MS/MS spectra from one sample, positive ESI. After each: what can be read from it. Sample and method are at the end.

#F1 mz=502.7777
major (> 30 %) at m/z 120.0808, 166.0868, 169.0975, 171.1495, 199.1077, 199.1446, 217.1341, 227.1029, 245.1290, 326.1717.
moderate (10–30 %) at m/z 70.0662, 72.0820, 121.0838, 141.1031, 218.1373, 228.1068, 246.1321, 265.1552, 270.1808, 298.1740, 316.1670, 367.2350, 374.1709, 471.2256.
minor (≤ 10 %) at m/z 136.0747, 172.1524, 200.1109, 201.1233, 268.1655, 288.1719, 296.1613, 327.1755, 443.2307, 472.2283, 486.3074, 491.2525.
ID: Small ions: 141.1031 C7H13N2O+, 120.0808 C8H10N+. Often a marker: 120.0808 (phenylalanine immonium); isomers are possible. RT 4.7 min.

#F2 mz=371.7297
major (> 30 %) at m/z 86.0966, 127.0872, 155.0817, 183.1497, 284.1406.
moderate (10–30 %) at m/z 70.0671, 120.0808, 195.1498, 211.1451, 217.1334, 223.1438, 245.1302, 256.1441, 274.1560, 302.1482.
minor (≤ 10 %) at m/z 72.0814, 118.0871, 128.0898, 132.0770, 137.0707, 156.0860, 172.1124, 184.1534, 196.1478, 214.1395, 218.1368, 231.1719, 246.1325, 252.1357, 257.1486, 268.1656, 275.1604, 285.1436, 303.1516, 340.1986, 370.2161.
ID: Small ions: 127.0872 C6H11N2O+, 120.0808 C8H10N+, 118.0871 C5H12NO2+, 86.0966 C5H12N+. Often a marker: 120.0808 (phenylalanine immonium), 86.0966 (leucine or isoleucine immonium); isomers are possible. RT 4.7 min.

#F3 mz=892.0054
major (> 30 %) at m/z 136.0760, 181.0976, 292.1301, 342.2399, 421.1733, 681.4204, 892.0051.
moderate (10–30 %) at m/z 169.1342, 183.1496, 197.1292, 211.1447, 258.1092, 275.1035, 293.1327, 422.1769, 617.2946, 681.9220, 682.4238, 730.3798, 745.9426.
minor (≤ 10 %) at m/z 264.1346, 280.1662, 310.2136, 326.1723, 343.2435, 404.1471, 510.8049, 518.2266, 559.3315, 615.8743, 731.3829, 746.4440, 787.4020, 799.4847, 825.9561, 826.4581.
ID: Small ions: 169.1342 C9H17N2O+, 136.0760 C8H10NO+. Often a marker: 136.0760 (tyrosine immonium); isomers are possible. RT 4.8 min.

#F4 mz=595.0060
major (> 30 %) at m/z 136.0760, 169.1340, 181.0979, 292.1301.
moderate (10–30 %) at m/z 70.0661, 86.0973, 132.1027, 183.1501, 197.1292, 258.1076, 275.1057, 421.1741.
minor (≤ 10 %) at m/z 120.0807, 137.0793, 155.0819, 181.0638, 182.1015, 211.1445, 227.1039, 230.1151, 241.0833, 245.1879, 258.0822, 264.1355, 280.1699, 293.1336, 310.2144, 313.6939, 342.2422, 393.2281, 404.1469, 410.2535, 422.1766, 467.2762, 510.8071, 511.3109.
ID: Small ions: 169.1340 C9H17N2O+, 136.0760 C8H10NO+, 132.1027 C6H14NO2+, 120.0807 C8H10N+, 86.0973 C5H12N+, 70.0661 C4H8N+. Often a marker: 136.0760 (tyrosine immonium); isomers are possible. RT 4.8 min.

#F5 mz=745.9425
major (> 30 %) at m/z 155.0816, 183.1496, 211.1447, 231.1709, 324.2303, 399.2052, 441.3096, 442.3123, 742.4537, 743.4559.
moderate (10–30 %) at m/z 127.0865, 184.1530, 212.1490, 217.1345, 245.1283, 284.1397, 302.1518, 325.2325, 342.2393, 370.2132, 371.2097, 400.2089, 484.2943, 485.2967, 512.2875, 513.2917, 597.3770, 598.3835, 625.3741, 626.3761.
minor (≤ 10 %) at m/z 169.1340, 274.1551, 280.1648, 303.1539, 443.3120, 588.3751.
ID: Small ions: 169.1340 C9H17N2O+. RT 4.8 min.

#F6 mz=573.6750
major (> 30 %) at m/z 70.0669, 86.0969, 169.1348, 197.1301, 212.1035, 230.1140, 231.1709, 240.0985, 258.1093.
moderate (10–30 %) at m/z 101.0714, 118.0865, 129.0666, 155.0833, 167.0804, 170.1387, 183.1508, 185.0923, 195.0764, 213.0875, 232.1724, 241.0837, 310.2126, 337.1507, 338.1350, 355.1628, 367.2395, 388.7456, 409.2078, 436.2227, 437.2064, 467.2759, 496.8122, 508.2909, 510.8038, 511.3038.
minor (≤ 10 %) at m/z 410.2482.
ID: Small ions: 118.0865 C5H12NO2+, 101.0714 C4H9N2O+, 86.0969 C5H12N+. Often a marker: 86.0969 (leucine or isoleucine immonium); isomers are possible. RT 4.8 min.

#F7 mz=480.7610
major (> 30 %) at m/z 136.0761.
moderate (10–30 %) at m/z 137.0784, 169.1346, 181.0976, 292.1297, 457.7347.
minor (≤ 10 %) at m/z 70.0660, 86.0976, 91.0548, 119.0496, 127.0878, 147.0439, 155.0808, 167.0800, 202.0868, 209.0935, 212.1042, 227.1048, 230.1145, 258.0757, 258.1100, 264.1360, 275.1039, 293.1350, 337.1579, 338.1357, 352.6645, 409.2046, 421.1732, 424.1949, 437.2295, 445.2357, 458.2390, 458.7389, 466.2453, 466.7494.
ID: Small ions: 169.1346 C9H17N2O+, 136.0761 C8H10NO+, 70.0660 C4H8N+. Often a marker: 136.0761 (tyrosine immonium); isomers are possible. RT 4.8 min.

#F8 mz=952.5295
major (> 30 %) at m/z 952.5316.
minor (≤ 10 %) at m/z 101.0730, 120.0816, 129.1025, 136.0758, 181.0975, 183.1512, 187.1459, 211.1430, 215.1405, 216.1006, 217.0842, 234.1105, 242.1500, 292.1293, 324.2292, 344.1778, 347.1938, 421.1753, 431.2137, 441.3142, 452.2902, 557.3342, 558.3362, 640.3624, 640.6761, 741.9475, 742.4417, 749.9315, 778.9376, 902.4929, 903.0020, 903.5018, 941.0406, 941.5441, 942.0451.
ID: Small ions: 120.0816 C8H10N+. Often a marker: 120.0816 (phenylalanine immonium); isomers are possible. RT 4.9 min.

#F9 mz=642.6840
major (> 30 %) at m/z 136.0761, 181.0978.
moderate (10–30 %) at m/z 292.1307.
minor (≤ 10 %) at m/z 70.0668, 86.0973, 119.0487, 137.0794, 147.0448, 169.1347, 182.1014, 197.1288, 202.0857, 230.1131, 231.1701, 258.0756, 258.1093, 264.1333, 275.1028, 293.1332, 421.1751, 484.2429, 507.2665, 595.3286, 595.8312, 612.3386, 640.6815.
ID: Small ions: 169.1347 C9H17N2O+, 136.0761 C8H10NO+. Often a marker: 136.0761 (tyrosine immonium); isomers are possible. RT 4.9 min.

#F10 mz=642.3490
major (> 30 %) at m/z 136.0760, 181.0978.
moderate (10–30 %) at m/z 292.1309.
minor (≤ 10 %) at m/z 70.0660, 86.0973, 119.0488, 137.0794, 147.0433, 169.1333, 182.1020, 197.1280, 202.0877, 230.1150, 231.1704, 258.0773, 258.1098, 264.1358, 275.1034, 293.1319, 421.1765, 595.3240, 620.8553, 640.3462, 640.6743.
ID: Ion formula probably C32H52NO12+. This spectrum alone may not be enough to confirm it. RT 4.9 min.
Ranked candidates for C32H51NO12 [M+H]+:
- C[N+](C)(C)CC(CC(=O)[O-])OC(=O)CCCCCCCCCCCCc1cc(O)cc(OC2OC(C(=O)O)C(O)C(O)C2O)c1 (in silico) 0.12
- other 0.88
Peak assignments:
- 136.0760 C8H10NO+
- 147.0433 C9H7O2+
- 292.1309 C16H20O5+•

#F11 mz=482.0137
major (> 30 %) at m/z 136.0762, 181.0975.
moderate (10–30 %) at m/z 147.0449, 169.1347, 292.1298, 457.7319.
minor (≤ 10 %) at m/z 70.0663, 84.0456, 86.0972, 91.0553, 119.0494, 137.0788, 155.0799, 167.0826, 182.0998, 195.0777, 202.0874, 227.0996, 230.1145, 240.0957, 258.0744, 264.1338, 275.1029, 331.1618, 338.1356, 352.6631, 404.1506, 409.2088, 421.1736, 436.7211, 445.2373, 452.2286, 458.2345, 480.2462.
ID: Small ions: 169.1347 C9H17N2O+, 136.0762 C8H10NO+, 86.0972 C5H12N+. Often a marker: 136.0762 (tyrosine immonium); isomers are possible. RT 4.9 min.

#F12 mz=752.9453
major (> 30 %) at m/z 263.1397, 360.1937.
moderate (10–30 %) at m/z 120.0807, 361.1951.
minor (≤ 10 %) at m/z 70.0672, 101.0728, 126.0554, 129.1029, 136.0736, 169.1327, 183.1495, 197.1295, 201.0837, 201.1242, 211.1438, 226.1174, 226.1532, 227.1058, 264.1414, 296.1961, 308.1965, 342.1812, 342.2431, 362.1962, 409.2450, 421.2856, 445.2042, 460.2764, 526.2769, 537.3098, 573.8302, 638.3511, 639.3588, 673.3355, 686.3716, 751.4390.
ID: Small ions: 120.0807 C8H10N+. RT 4.9 min.

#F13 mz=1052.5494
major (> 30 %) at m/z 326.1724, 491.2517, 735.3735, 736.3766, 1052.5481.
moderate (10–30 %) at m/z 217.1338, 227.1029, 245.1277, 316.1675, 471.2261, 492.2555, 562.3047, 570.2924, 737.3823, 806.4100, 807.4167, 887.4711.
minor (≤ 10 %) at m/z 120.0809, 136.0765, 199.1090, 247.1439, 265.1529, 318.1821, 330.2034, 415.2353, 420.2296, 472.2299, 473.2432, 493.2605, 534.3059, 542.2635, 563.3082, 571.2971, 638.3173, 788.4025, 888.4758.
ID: Tentatively CC(NC(=O)C(NC(=O)C(N)Cc1ccccc1)C(C)C)C(=O)N1CCCC1C(=O)NC(Cc1ccccc1)C(=O)N1CCCC1C(=O)NC(CCC(=O)O)C(=O)NC(C(=O)NC(Cc1ccccc1)C(=O)O)C(C)C or a related isomer (C55H73N9O12, [M+H]+). Likely class: Carboxylic acids and derivatives. RT 4.9 min.
Ranked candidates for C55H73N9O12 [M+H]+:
- CC(NC(=O)C(NC(=O)C(N)Cc1ccccc1)C(C)C)C(=O)N1CCCC1C(=O)NC(Cc1ccccc1)C(=O)N1CCCC1C(=O)NC(CCC(=O)O)C(=O)NC(C(=O)NC(Cc1ccccc1)C(=O)O)C(C)C 0.67
- other 0.33
Peak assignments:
- 120.0809 C8H10N+
- 136.0765 C8H10NO+
- 199.1090 C9H15N2O3+
- 217.1338 C13H17N2O+
- 245.1277 C14H17N2O2+
- 247.1439 C14H19N2O2+
- 265.1529 C10H17N8O+
- 318.1821 C17H24N3O3+
- 1052.5481 precursor

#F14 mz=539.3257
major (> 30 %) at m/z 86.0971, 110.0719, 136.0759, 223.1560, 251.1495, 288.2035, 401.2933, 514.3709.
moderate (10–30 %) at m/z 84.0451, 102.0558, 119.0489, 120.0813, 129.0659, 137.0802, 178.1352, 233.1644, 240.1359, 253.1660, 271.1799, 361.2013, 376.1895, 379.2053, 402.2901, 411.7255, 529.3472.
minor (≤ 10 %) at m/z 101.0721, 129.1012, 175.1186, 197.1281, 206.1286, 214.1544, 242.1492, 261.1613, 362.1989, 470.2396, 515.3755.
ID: Tentatively CC(C)CC(N)C(=O)NC(CC(C)C)C(=O)NC(Cc1ccccc1)C(=O)NC(Cc1ccccc1)C(=O)O or a related isomer (C30H42N4O5, [M+H]+). A better scan would help confirm this. RT 4.9 min.
Peak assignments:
- 84.0451 C4H6NO+
- 86.0971 C5H12N+
- 102.0558 C4H8NO2+
- 110.0719 C5H8N3+
- 119.0489 C8H7O+
- 120.0813 C8H10N+
- 129.0659 C5H9N2O2+
- 136.0759 C8H10NO+
- 175.1186 C6H15N4O2+
- 178.1352 C12H18O+•
- 197.1281 C10H17N2O2+
- 206.1286 C11H16N3O+
- 214.1544 C10H20N3O2+
- 223.1560 C11H19N4O+
- 233.1644 C14H21N2O+
- 242.1492 C11H20N3O3+
- 251.1495 C12H19N4O2+
- 253.1660 C12H21N4O2+
- 261.1613 C15H21N2O2+
- 271.1799 C17H23N2O+
- 379.2053 C28H27O+ (C2H16N4O4 lost)
- 402.2901 C27H36N3+ (C3H7NO5 lost)

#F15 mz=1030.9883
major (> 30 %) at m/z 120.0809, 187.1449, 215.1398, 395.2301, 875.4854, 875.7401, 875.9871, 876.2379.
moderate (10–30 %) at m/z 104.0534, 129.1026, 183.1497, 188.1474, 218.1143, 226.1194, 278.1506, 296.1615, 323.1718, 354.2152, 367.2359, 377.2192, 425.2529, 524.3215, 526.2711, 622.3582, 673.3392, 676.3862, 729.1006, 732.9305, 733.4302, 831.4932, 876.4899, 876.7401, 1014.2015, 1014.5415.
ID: Small ions: 120.0809 C8H10N+. Often a marker: 120.0809 (phenylalanine immonium); isomers are possible. RT 5.0 min.

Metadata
Source given for the study: food fermentation metagenome
MS platform: maXis
Preparation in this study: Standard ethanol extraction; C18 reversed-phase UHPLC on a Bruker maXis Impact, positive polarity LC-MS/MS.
Run details: extract: ethanol; food category: Cheese_blend_of_milks_soft_bloomy; material: bloomy cheese; method: C18 RP-UHPLC, positive, maXis Impact
Study: GFOP - Food - Plate7 cheese
MassIVE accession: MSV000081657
